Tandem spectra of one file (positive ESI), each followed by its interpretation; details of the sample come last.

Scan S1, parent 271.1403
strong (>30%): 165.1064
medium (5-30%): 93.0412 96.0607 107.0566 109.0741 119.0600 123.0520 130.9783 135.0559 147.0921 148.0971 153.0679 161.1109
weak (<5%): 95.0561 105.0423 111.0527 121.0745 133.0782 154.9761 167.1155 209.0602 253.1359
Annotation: By mass alone: 147.0921 C9H11N2+, 119.0600 C7H7N2+. Eluted at 143 s.

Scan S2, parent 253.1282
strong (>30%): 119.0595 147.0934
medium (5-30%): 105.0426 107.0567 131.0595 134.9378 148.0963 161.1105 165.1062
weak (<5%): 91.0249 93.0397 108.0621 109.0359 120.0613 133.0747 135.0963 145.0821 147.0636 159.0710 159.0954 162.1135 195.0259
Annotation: By mass alone: 131.0595 C8H7N2+, 119.0595 C7H7N2+. Eluted at 175 s.

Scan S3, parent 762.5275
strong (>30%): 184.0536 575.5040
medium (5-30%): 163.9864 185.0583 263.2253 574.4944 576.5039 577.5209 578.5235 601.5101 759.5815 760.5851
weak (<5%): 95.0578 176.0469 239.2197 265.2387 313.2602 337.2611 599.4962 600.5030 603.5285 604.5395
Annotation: Composition C40H77NO10P+; not identified further. Eluted at 390 s.

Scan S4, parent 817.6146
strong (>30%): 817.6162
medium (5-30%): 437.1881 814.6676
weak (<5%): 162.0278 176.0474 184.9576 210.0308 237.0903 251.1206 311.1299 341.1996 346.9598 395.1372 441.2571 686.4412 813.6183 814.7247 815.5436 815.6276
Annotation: Ion formula probably C47H86NaO9+. This ion alone may not settle the call. Eluted at 531 s.

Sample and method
Organism or sample type: Cortinarius alboglobosus
Mass spectrometer: impact HD
Extract: methanol
Material: mushroom fruiting body tissue
Setting: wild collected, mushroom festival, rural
Study: Mount Pisgah Mushrooms 2019 Samples
